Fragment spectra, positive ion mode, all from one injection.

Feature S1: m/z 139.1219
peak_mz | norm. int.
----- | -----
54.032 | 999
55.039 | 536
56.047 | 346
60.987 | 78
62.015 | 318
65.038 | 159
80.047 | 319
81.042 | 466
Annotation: The ion is C8H15N2+. A better scan would help confirm this. Some main peaks are unassigned, so the spectrum may be mixed. Eluted at 0.8 min.

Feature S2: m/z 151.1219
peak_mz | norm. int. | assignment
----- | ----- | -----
51.024 | 160 | C4H3+
52.019 | 156 | C3H2N+
53.040 | 406 | C4H5+
54.032 | 999 | C3H4N+
55.040 | 116 | 
56.965 | 168 | 
57.057 | 72 | 
65.025 | 88 | 
67.043 | 211 | 
68.010 | 177 | 
68.048 | 169 | C4H6N+
69.043 | 51 | C3H5N2+
79.059 | 63 | 
80.048 | 426 | C5H6N+
81.052 | 113 | 
82.066 | 178 | C5H8N+
93.053 | 344 | 
95.060 | 22 | 
96.057 | 113 | 
Annotation: Likely formula C9H14N2 ([M+H]+, ion C9H15N2+). (p = 0.81). Eluted at 0.8 min.
Structure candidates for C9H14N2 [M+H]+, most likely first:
- N#CCCCCN1C=CCC1 (in silico) 0.07
- 1-N,2-N-bis(prop-2-enyl)cycloprop-2-ene-1,2-diamine, C=CCNC1=CC1NCC=C 0.07
- 1-N',1-N'-bis(prop-2-enyl)prop-2-yne-1,1-diamine, C#CC(N)N(CC=C)CC=C 0.04
- something else 0.82

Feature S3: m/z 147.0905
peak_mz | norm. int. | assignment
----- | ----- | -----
51.022 | 999 | C4H3+
52.019 | 230 | C3H2N+
52.029 | 663 | 
53.036 | 312 | 
54.033 | 426 | C3H4N+
55.934 | 121 | 
63.023 | 369 | C5H3+
64.031 | 89 | 
65.013 | 83 | C3HN2+
65.038 | 434 | C5H5+
66.045 | 93 | 
66.937 | 62 | 
67.041 | 78 | 
76.018 | 111 | 
77.037 | 879 | C6H5+
78.034 | 441 | C5H4N+
79.028 | 106 | C4H3N2+
79.043 | 101 | 
89.037 | 119 | C7H5+
91.039 | 95 | 
92.045 | 112 | 
93.057 | 83 | 
95.071 | 181 | 
96.068 | 103 | 
103.026 | 61 | 
104.047 | 168 | 
119.057 | 65 | 
131.055 | 82 | 
Annotation: [M+H]+ of C9H10N2; best candidate, uncertain: Dimethylbenzimidazole, Cc1cc2nc[nH]c2cc1C. (p = 0.50). Eluted at 0.8 min.
Structure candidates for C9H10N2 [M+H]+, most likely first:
- Dimethylbenzimidazole, Cc1cc2nc[nH]c2cc1C 0.50
- 1,3-Dimethylpyrrolo[1,2-a]pyrazine, Cc1cn2cccc2c(C)n1 0.06
- 3,4-Dimethylpyrrolo[1,2-a]pyrazine, Cc1ncc2cccn2c1C 0.05
- something else 0.39

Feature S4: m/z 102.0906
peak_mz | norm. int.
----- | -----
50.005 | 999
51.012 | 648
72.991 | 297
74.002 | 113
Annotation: Tentative composition C5H12NO+. Some main peaks are unassigned, so the spectrum may be mixed. Eluted at 0.9 min.

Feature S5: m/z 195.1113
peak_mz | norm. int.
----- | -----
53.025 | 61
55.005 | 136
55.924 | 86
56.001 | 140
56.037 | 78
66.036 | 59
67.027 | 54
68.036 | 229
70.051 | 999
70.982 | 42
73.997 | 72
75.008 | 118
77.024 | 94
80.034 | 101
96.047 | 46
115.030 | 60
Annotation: Likely formula C10H14N2O2 ([M+H]+, ion C10H15N2O2+). A better scan would help confirm this. (p = 0.74). Eluted at 0.9 min.

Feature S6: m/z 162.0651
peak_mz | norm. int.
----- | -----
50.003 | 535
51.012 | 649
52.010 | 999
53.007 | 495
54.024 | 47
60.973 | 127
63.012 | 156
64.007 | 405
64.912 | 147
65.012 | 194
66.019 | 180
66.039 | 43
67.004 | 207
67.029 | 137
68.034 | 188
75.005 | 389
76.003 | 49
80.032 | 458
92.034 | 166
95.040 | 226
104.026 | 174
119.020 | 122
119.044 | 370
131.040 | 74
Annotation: The ion is C8H8N3O+. A better scan would help confirm this. Some main peaks are unassigned, so the spectrum may be mixed. Eluted at 0.9 min.

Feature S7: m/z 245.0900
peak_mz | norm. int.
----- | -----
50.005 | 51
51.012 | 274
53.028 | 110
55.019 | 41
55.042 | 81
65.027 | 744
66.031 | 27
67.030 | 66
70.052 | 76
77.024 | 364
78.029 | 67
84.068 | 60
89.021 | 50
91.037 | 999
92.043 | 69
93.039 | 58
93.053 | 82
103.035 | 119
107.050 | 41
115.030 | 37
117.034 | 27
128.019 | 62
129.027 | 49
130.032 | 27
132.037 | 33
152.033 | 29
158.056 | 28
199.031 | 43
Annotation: Mass differences fit C6H12O6 to 65.027. By mass alone: 93.053 C3H9O3+, 67.030 C3H3N2+. Eluted at 0.9 min.

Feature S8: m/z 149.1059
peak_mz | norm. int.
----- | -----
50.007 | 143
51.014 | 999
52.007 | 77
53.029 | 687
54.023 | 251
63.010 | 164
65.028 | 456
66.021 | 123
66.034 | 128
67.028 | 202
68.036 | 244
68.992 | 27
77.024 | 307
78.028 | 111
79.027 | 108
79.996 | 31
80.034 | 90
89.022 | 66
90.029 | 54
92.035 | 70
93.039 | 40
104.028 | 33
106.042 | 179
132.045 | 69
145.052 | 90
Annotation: By mass alone: 67.028 C3H3N2+. Eluted at 0.9 min.

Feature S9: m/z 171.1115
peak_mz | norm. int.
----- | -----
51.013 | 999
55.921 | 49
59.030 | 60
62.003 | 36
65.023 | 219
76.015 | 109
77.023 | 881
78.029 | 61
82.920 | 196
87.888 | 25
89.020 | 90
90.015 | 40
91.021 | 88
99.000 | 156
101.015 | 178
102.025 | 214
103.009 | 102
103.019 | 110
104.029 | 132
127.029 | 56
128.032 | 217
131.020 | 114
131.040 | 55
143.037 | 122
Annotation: Tentative composition C8H15N2O2+. A better scan would help confirm this. Some main peaks are unassigned, so the spectrum may be mixed. Eluted at 1.0 min.

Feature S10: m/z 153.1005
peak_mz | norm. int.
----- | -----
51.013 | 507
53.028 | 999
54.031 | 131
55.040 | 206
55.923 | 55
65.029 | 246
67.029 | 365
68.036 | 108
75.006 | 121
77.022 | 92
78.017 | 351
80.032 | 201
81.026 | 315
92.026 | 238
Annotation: Tentative composition C8H13N2O+. Another ion of the same compound would help confirm this. Some main peaks are unassigned, so the spectrum may be mixed. Eluted at 1.0 min.

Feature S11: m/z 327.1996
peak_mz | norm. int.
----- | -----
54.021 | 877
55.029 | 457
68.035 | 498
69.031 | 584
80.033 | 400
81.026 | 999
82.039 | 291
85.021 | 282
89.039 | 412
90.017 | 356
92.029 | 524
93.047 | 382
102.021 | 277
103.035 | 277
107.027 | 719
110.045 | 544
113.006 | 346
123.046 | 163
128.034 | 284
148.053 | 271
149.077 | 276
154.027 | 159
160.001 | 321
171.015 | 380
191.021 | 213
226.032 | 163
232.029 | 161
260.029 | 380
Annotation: By mass alone: 89.039 C7H5+, 55.029 C2H3N2+. Eluted at 1.0 min.

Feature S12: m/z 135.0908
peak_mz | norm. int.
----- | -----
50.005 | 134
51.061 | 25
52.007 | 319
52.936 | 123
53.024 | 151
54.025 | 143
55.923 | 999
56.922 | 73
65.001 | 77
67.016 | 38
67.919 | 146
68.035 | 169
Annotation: Tentative composition C8H11N2+. A better scan would help confirm this. Some main peaks are unassigned, so the spectrum may be mixed. Eluted at 1.0 min.

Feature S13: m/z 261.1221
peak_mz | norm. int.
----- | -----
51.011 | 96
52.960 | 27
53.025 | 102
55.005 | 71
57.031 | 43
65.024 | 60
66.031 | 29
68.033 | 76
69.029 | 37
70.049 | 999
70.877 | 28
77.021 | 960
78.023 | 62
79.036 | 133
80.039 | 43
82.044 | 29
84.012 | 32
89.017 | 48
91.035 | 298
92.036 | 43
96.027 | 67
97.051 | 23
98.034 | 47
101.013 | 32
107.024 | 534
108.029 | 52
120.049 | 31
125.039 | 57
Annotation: The ion is C14H17N2O3+. A better scan would help confirm this. Eluted at 1.0 min.

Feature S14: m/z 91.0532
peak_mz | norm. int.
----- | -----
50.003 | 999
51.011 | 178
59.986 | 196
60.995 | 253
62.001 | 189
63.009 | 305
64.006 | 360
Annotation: Tentative composition C7H7+. A better scan would help confirm this. Some main peaks are unassigned, so the spectrum may be mixed. Eluted at 1.0 min.

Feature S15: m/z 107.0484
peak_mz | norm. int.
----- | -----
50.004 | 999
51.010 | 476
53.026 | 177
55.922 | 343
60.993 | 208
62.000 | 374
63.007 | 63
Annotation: Tentative composition C7H7O+. A better scan would help confirm this. Some main peaks are unassigned, so the spectrum may be mixed. Eluted at 1.0 min.

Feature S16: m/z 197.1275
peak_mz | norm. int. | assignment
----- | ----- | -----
53.030 | 176 | 
54.024 | 42 | 
55.045 | 331 | 
56.039 | 87 | 
56.050 | 26 | 
57.009 | 71 | 
57.048 | 122 | 
66.022 | 84 | 
67.032 | 31 | 
68.037 | 253 | 
70.054 | 999 | 
71.056 | 96 | 
74.003 | 31 | 
77.013 | 25 | 
77.029 | 67 | 
78.020 | 43 | 
79.016 | 44 | C5H3O+
81.040 | 51 | 
89.024 | 34 | 
102.029 | 38 | 
106.046 | 46 | 
107.045 | 34 | 
115.034 | 43 | 
169.046 | 51 | 
Annotation: Tentative composition C10H17N2O2+. Class: Carboxylic acids and derivatives. A better scan would help confirm this. (p = 0.85). Eluted at 1.0 min.
Structure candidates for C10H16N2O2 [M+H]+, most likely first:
- 2-(pyrrolidine-1-carbonyl)pyrrolidine-1-carbaldehyde, O=CN1CCCC1C(=O)N1CCCC1 0.13
- something else 0.87

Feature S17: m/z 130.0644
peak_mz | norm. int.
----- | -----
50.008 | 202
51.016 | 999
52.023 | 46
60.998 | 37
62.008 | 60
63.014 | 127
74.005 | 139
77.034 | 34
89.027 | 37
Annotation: Tentative composition C9H8N+. Some main peaks are unassigned, so the spectrum may be mixed. Eluted at 1.1 min.

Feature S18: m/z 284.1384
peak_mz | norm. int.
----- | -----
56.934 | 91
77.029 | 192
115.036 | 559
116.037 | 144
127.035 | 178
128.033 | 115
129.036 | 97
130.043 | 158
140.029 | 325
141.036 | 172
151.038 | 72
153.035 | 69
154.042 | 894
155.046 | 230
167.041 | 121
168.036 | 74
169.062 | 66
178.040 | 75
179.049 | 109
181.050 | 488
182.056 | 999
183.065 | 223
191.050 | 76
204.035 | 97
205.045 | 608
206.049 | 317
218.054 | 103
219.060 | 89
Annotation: The ion is C16H18N3O2+. A better scan would help confirm this. Some main peaks are unassigned, so the spectrum may be mixed. Eluted at 1.1 min.

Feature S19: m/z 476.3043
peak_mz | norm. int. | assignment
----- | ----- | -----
73.025 | 125 | 
87.042 | 157 | C4H7O2+
89.059 | 999 | C4H9O2+ (*CCOCCO)
90.061 | 80 | 
192.001 | 289 | 
248.086 | 28 | 
281.103 | 233 | 
Annotation: Likely decaethylene glycol, OCCOCCOCCOCCOCCOCCOCCOCCOCCOCCO (C20H42O11, [M+NH4]+). (p = 0.85). Eluted at 1.1 min.
Structure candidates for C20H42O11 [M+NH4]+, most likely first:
- decaethylene glycol, OCCOCCOCCOCCOCCOCCOCCOCCOCCOCCO 0.85
- something else 0.15

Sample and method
Species: Antarctic bacteria
Mass spectrometer: Agilent QTOF
Medium: YES
Title: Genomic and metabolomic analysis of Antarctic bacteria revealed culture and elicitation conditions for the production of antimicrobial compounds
